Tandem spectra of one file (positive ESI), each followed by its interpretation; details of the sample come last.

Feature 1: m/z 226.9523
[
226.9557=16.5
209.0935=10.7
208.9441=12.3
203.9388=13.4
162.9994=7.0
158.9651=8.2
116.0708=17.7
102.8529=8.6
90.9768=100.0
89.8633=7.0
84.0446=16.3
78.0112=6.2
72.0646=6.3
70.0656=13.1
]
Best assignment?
Likely salt cluster ion: C3H3O6Na4+. A better scan would help confirm this. Estimated probability 0.95. tR 40 s.

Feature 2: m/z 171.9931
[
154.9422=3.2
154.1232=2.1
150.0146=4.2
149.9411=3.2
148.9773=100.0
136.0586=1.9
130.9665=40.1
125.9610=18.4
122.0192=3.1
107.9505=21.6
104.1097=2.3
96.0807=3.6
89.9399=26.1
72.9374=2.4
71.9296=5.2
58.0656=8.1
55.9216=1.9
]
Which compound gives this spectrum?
Reads as inorganic or metal-containing ion. Estimated probability 0.80. tR 42 s.

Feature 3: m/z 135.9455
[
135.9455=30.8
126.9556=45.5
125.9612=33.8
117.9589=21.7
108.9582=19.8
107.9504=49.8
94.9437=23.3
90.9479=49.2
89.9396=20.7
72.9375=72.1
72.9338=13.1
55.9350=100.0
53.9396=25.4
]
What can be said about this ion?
Reads as inorganic or metal-containing ion. Estimated probability 0.80. tR 47 s.

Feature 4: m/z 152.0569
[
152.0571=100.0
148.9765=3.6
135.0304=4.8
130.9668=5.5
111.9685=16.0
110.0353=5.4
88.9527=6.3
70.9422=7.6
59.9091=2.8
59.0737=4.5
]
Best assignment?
Reads as inorganic or metal-containing ion. A better scan would help confirm this. Estimated probability 0.78. tR 55 s.

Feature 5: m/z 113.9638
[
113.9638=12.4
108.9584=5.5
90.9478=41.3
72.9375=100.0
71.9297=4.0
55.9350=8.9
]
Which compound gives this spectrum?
Reads as inorganic or metal-containing ion. Estimated probability 0.80. tR 63 s.

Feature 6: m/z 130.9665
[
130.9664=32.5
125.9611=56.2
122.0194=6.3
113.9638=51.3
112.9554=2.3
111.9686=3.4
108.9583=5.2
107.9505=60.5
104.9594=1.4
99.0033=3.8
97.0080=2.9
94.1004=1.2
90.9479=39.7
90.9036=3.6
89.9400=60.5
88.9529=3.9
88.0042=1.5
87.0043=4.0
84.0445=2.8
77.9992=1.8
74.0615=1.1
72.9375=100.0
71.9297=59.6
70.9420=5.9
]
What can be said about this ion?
Likely iron adduct ion: FeC2H5NO2+. Estimated probability 0.97. tR 64 s.

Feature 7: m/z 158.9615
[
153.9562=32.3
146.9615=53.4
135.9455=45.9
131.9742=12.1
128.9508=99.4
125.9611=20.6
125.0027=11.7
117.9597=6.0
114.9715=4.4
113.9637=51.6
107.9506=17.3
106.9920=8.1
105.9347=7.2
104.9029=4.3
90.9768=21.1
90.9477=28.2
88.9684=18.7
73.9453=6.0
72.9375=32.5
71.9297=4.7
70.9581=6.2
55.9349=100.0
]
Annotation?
Reads as inorganic or metal-containing ion. Estimated probability 0.80. tR 64 s.

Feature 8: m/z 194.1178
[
194.1177=100.0 = C11H16NO2+ precursor
188.9237=1.9
136.0474=3.8
135.0441=65.4 = C8H7O2+ (C3H9N lost)
107.0489=2.3
84.9598=6.0
58.0657=19.2 = C3H8N+ (C8H8O2 lost)
55.9629=1.2
]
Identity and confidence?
[M]+ of C11H16NO2; best candidate, uncertain: (4-carboxyphenyl)methyl-trimethylazanium, C[N+](C)(C)Cc1ccc(C(=O)O)cc1. Estimated probability 0.57. tR 64 s.
Structure candidates for C11H16NO2 [M]+, most likely first: (4-carboxyphenyl)methyl-trimethylazanium, C[N+](C)(C)Cc1ccc(C(=O)O)cc1 (0.57); (3-carboxyphenyl)methyl-trimethylazanium, C[N+](C)(C)Cc1cccc(C(=O)O)c1 (0.06); not listed (0.37)

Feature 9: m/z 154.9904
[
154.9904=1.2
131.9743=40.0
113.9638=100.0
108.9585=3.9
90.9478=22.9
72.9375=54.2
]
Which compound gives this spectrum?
Reads as inorganic or metal-containing ion. Estimated probability 0.80. tR 65 s.

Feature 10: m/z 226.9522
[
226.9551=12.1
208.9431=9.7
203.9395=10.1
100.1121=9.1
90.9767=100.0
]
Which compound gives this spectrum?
Reads as inorganic or metal-containing ion. Estimated probability 0.65. tR 70 s.

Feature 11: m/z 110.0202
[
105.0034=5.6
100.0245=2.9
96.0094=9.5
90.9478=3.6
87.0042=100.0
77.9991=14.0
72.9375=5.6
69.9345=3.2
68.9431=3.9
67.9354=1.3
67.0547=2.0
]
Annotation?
Likely magnesium adduct ion: MgC2H4N3O+. Estimated probability 0.92. tR 72 s.

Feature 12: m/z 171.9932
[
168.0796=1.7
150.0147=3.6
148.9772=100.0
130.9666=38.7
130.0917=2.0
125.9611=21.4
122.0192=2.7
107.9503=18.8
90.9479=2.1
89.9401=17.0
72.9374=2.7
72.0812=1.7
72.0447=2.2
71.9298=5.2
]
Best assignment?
Reads as inorganic or metal-containing ion. Estimated probability 0.80. tR 73 s.

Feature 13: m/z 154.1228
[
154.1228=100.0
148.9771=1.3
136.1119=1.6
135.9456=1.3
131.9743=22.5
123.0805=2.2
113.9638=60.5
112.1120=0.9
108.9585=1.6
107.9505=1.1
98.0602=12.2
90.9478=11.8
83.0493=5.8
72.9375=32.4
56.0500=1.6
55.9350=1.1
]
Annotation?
Composition C9H16NO+; not identified further. Some main peaks are unassigned, so the spectrum may be mixed. tR 75 s.

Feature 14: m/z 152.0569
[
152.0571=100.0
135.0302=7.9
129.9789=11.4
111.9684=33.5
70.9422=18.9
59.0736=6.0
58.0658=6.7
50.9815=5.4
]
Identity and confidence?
Composition C5H6N5O+; not identified further. A better scan would help confirm this. tR 91 s.

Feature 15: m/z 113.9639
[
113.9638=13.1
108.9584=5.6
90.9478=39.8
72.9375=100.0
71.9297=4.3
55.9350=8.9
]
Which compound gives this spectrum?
Reads as inorganic or metal-containing ion. Estimated probability 0.80. tR 94 s.

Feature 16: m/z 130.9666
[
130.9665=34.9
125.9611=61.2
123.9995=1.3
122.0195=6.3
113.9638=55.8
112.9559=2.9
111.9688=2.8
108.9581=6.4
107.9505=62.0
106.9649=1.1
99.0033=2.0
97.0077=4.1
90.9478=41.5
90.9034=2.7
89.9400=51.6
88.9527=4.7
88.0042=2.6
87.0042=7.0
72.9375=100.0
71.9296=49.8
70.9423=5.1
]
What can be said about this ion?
Reads as inorganic or metal-containing ion. Estimated probability 0.80. tR 94 s.

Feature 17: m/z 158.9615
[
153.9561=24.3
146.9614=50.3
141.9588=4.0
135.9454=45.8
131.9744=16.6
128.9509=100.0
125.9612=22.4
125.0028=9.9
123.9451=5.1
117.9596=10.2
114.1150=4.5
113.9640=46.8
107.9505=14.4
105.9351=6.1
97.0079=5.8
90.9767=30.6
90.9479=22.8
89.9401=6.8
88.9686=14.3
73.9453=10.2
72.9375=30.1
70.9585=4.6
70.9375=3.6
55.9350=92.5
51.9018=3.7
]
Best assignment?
Reads as inorganic or metal-containing ion. Estimated probability 0.80. tR 94 s.

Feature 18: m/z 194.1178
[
194.1178=100.0 = C11H16NO2+ precursor
188.9259=1.3
184.2265=1.3
183.0070=1.3
136.0472=1.9
135.0442=64.0 = C8H7O2+ (C3H9N lost)
107.0493=3.9 = C7H7O+ (C4H9NO lost)
102.9706=1.4
84.9601=3.1
83.9956=1.3
79.9793=1.3
64.9780=2.1
59.0735=1.3
58.0657=18.6 = C3H8N+ (C8H8O2 lost)
]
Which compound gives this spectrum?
[M]+ of C11H16NO2; best candidate, uncertain: (4-carboxyphenyl)methyl-trimethylazanium, C[N+](C)(C)Cc1ccc(C(=O)O)cc1. Estimated probability 0.57. tR 95 s.
Structure candidates for C11H16NO2 [M]+, most likely first: (4-carboxyphenyl)methyl-trimethylazanium, C[N+](C)(C)Cc1ccc(C(=O)O)cc1 (0.57); (3-carboxyphenyl)methyl-trimethylazanium, C[N+](C)(C)Cc1cccc(C(=O)O)c1 (0.06); not listed (0.37)

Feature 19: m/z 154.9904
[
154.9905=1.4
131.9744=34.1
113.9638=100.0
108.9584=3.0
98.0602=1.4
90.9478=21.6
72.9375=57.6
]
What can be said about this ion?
Reads as inorganic or metal-containing ion. Estimated probability 0.80. tR 95 s.

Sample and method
Organism or sample type: Pseudomonas psychrophila
MS platform: Q Exactive
Preparation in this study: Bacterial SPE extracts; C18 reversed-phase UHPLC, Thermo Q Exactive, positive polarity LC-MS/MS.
Method: C18 RP, positive, Q Exactive
Title: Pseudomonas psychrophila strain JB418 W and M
